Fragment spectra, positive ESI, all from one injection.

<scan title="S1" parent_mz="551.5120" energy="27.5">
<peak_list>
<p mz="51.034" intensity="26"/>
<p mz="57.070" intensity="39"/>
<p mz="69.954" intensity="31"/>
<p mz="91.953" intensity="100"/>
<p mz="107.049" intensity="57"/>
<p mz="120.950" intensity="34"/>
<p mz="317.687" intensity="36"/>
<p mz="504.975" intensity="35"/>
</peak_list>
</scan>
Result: Likely inorganic or metal-containing ion. (p = 0.65). RT 14.4 min.

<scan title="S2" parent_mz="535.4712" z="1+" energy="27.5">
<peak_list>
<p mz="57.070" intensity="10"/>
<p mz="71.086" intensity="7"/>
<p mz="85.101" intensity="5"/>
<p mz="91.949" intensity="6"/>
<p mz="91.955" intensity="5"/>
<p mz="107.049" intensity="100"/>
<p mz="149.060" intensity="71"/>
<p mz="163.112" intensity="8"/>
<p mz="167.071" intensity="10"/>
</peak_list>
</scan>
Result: Formula candidates: C34H63O4+, score 0.80. If C34H63O4+: peaks explained: 167.071 C9H11O3+, 163.112 C11H15O+, 149.060 C9H9O2+, 107.049 C7H7O+, 85.101 C6H13+, 71.086 C5H11+, 57.070 C4H9+. RT 14.4 min.

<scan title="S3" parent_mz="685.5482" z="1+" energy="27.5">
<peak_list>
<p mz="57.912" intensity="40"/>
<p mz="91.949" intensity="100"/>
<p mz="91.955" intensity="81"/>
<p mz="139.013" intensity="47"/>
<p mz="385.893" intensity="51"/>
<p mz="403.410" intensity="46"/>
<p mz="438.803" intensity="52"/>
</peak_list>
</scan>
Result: Likely inorganic or metal-containing ion. (p = 0.65). RT 14.4 min.

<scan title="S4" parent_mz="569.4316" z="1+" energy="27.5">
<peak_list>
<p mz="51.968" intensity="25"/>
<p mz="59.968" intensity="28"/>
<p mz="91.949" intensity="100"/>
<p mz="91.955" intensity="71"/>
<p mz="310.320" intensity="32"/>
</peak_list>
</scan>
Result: Composition C35H62KO3+; not identified further. Another ion of the same compound would help confirm this. Some main peaks are unassigned, so the spectrum may be mixed. RT 14.4 min.

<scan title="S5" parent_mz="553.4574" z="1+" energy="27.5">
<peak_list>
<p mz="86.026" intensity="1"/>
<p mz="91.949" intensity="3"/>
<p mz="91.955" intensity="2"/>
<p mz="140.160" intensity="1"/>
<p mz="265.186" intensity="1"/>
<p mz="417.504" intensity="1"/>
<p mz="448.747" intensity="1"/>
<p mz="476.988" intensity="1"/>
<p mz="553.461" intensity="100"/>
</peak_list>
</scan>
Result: Composition C35H62NaO3+; not identified further. Another ion of the same compound would help confirm this. RT 14.5 min.

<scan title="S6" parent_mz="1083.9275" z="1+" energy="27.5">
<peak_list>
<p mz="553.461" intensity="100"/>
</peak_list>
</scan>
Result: Composition C70H124NaO6+; not identified further. Another ion of the same compound would help confirm this. Some main peaks are unassigned, so the spectrum may be mixed. RT 14.5 min.

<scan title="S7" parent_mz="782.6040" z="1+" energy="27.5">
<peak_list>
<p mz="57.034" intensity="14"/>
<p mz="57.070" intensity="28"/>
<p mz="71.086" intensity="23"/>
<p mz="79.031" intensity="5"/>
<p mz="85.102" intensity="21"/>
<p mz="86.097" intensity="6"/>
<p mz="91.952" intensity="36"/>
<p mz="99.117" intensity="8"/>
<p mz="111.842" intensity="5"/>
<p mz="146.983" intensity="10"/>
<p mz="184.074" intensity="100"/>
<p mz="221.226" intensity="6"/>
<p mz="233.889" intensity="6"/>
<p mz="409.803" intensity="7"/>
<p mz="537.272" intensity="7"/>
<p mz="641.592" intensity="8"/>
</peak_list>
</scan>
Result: Tentative composition C45H85NO7P+. The call may need more than this one scan. (p = 0.71). RT 14.5 min.
Peak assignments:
641.592 = C43H77O3+
221.226 = C16H29+
184.074 = C5H15NO4P+
99.117 = C7H15+
86.097 = C5H12N+
85.102 = C6H13+
71.086 = C5H11+
57.070 = C4H9+
57.034 = C3H5O+

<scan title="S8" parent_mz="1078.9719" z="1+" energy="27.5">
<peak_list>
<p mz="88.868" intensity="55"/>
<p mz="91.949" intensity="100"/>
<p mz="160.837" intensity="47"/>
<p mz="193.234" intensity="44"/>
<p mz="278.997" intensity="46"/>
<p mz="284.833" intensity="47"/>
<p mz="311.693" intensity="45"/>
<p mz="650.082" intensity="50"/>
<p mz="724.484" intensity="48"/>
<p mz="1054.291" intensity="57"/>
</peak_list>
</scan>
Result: Composition C70H128NO6+; not identified further. Another ion of the same compound would help confirm this. Some main peaks are unassigned, so the spectrum may be mixed. RT 14.5 min.

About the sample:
MS platform: Thermo Q Exactive Orbitrap
Run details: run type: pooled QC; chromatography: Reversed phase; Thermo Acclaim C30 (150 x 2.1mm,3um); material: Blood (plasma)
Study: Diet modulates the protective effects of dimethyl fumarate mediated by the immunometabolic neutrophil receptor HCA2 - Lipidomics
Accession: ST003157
